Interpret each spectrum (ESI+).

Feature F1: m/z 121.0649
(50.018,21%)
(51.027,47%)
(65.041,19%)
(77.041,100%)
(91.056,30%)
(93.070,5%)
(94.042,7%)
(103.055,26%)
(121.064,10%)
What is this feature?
Tentative composition C8H9O+. Possibly formed in the source. Much of the strong signal is not assigned to this ion. RT 222 s.

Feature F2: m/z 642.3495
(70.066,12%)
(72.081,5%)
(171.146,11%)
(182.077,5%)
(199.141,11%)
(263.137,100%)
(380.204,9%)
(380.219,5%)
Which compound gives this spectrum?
Tentative composition C33H48N5O8+. RT 230 s.
Structure candidates for C33H47N5O8 [M+H]+, most likely first: CC(C)C(NC(=O)C(N)Cc1ccc(O)cc1)C(=O)NC(C(=O)NC(C(=O)NC(Cc1ccc(O)cc1)C(=O)O)C(C)C)C(C)C (in silico): 0.20 | not listed: 0.80
Peak formulas, by exact mass: 70.066 = C4H8N+ | 72.081 = C4H10N+ | 182.077 = C4H12N3O5+ | 380.204 = C15H30N3O8+ | 380.219 = C19H30N3O5+

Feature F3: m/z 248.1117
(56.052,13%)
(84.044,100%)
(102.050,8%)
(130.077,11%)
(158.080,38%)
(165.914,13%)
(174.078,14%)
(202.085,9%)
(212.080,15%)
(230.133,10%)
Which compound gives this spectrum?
Likely formula C10H17NO6 ([M+H]+, ion C10H18NO6+). RT 215 s.

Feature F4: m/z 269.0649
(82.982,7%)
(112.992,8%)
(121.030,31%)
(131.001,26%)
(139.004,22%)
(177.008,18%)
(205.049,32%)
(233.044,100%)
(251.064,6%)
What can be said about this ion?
Precursor loses 2 H2O to 233.044, CH2O2 + H2O to 205.049. RT 225 s.

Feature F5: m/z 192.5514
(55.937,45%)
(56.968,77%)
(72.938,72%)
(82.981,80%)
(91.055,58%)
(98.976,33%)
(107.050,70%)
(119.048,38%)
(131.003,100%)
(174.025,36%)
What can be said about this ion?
No confident match or formula. RT 217 s.

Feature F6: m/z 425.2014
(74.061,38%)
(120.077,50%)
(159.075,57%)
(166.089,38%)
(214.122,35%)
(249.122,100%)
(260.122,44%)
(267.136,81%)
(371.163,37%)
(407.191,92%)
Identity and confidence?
Tentative composition C19H29N4O7+. A better scan would help confirm this. RT 228 s.
Peak formulas, by exact mass: 74.061 = C3H8NO+ | 120.077 = C3H10N3O2+ | 214.122 = C12H14N4+• | 267.136 = C16H17N3O+•

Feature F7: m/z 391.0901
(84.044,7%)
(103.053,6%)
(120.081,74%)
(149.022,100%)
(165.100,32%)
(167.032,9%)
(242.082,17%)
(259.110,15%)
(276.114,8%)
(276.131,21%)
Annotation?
By mass alone: 120.081 C8H10N+, 84.044 C4H6NO+. Commonly read as 120.081 (phenylalanine immonium), though other structures fit. RT 235 s.

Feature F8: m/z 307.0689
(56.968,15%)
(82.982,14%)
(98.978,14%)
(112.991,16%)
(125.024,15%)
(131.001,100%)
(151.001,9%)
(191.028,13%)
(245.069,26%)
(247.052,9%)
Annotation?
By mass alone: 125.024 C6H5O3+. RT 234 s.

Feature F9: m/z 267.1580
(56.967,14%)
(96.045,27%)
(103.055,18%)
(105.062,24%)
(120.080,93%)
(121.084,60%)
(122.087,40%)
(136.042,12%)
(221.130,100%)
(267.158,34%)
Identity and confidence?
By mass alone: 120.080 C8H10N+, 103.055 C8H7+. Commonly read as 120.080 (phenylalanine immonium), though other structures fit. RT 236 s.

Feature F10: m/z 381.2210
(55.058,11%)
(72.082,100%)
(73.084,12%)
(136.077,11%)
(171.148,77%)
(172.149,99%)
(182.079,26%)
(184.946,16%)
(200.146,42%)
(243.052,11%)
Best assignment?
Composition C19H30N3O5+; not identified further. What was isolated is the M+1 isotope of that ion. RT 233 s.

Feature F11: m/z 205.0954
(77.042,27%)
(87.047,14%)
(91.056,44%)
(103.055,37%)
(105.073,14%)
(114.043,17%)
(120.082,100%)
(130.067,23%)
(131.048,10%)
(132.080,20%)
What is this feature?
By mass alone: 132.080 C9H10N+. RT 230 s.

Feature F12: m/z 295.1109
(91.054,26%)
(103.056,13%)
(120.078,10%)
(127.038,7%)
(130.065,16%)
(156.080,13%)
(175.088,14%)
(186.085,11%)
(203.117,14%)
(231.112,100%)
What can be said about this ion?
Likely formula C14H18N2O3S ([M+H]+, ion C14H19N2O3S+). A better scan would help confirm this. RT 238 s.
Peak formulas, by exact mass: 91.054 = C7H7+ | 130.065 = C9H8N+ | 203.117 = C12H15N2O+ (loss of C2H4O2S) | 231.112 = C13H15N2O2+ (loss of CH4OS)

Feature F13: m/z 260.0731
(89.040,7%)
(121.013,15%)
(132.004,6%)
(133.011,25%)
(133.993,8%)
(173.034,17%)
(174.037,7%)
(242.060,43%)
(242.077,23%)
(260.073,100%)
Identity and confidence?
No confident match or formula. RT 239 s.

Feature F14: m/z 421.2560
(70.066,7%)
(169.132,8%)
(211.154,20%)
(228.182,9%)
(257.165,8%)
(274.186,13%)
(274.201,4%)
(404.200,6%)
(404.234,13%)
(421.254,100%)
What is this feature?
Tentative composition C20H33N6O4+. This spectrum alone may not be enough to confirm it. RT 220 s.

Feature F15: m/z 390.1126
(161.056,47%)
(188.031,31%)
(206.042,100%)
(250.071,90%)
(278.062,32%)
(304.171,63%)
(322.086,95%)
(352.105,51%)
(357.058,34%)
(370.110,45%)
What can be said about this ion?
Tentatively Riodipine, COC(=O)C1=C(C)NC(C)=C(C(=O)OC)C1c1ccccc1OC(F)F (C18H19F2NO5, [M+Na]+). RT 216 s.
Peak formulas, by exact mass: 250.071 = C12H12NO5+

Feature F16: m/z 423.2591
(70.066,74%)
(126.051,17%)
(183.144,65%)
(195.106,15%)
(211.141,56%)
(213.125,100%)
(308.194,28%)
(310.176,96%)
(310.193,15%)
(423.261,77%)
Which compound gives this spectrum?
Likely formula C21H34N4O5 ([M+H]+, ion C21H35N4O5+). Class: Polypeptides. RT 225 s.
Structure candidates for C21H34N4O5 [M+H]+, most likely first: CC(C)CC(N)C(=O)N1CCCC1C(=O)N1CCCC1C(=O)N1CCCC1C(=O)O (in silico): 0.12 | CCC(C)C(N)C(=O)N1CCCC1C(=O)N1CCCC1C(=O)N1CCCC1C(=O)O (in silico): 0.09 | not listed: 0.79
Peak formulas, by exact mass: 70.066 = C4H8N+ | 211.141 = C6H19N4O4+ | 310.176 = C15H24N3O4+ | 310.193 = C19H24N3O+ | 423.261 = precursor

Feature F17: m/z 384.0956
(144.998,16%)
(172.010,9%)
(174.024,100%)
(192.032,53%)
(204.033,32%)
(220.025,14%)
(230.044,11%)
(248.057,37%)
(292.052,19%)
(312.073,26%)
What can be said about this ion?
Precursor loses C6H12O6 to 204.033. RT 217 s.

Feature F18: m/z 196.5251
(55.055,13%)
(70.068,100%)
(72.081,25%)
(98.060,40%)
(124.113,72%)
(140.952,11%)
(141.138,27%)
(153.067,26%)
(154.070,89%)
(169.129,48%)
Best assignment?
Unknown. RT 231 s.

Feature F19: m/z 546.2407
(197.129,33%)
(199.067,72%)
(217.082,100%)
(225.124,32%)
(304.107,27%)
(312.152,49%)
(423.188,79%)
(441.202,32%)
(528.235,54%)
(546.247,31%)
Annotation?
Likely formula C22H35N5O11 ([M+H]+, ion C22H36N5O11+). A better scan would help confirm this. RT 221 s.
Peak formulas, by exact mass: 197.129 = C10H17N2O2+ | 217.082 = C8H13N2O5+ | 225.124 = C11H17N2O3+ | 304.107 = C15H16N2O5+• | 312.152 = C9H22N5O7+ | 546.247 = precursor

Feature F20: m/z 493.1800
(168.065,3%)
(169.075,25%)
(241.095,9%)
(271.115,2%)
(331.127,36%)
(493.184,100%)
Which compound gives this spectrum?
Precursor loses C6H10O5 to 331.127, C12H20O10 to 169.075. RT 237 s.

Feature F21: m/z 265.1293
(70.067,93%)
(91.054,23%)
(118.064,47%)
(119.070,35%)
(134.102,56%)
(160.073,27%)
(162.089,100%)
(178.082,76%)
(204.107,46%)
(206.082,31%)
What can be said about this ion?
By mass alone: 119.070 C5H11O3+, 118.064 C8H8N+. RT 221 s.

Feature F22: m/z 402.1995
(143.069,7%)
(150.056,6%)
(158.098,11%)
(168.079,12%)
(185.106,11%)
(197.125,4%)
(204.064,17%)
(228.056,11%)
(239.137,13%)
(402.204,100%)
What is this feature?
No annotation. RT 231 s.

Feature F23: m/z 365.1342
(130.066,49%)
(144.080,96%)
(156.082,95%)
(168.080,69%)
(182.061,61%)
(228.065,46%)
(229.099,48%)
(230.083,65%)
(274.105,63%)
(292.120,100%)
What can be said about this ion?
By mass alone: 156.082 C11H10N+, 144.080 C10H10N+, 130.066 C9H8N+. Commonly read as 130.066 (indole methylene), though other structures fit. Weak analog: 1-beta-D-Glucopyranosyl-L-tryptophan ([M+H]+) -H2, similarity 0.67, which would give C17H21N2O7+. RT 227 s.

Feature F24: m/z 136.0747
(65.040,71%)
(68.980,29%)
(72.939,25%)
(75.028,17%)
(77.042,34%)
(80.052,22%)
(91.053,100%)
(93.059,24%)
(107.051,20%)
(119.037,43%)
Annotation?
Composition C8H10NO+; not identified further. A better scan would help confirm this. RT 217 s.

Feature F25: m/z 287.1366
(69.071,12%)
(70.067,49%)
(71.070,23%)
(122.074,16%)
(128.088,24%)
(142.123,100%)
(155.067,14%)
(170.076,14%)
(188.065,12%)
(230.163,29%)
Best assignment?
Tentative composition C14H20N2NaO3+. RT 238 s.

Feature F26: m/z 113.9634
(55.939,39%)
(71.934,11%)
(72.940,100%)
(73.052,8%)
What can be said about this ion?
Likely inorganic or metal-containing ion. RT 222 s.

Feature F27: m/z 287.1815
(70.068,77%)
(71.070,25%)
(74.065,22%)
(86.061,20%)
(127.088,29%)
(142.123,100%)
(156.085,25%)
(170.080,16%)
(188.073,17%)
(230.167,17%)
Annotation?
No confident match or formula. RT 237 s.

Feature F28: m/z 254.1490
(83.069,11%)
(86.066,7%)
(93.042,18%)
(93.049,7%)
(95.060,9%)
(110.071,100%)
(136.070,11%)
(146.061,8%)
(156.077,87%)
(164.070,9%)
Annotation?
[M+H]+ of C12H19N3O3; a weak lead is 2-(hexanoylamino)-3-(1H-imidazol-5-yl)propanoic acid, CCCCCC(=O)NC(Cc1cnc[nH]1)C(=O)O or something close to it. Class: Carboxylic acids and derivatives. RT 237 s.
Structure candidates for C12H19N3O3 [M+H]+, most likely first: His-C6:0, CCCCCC(=O)NC(Cc1ncc[nH]1)C(=O)O: 0.13 | 2-(hexanoylamino)-3-(1H-imidazol-5-yl)propanoic acid, CCCCCC(=O)NC(Cc1cnc[nH]1)C(=O)O: 0.05 | not listed: 0.82
Peak formulas, by exact mass: 95.060 = C5H7N2+ | 110.071 = C5H8N3+ | 146.061 = C9H8NO+ | 156.077 = C6H10N3O2+ (loss of C6H10O) | 164.070 = C9H10NO2+ (loss of C3H10N2O)

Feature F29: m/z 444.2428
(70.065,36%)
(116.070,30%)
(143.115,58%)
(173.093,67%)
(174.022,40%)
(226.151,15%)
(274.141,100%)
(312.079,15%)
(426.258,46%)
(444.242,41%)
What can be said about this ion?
By mass alone: 116.070 C5H10NO2+, 70.065 C4H8N+. Commonly read as 70.065 (proline immonium), though other structures fit. RT 215 s.

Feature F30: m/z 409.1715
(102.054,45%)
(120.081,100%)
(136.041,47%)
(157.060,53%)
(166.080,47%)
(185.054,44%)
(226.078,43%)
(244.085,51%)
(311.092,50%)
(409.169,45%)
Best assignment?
By mass alone: 120.081 C8H10N+. Commonly read as 120.081 (phenylalanine immonium), though other structures fit. RT 220 s.

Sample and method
Source given for the study: vinegar
MS platform: Agilent 5977B,  TripleTOF5600
Material: commercial vinegar
Study: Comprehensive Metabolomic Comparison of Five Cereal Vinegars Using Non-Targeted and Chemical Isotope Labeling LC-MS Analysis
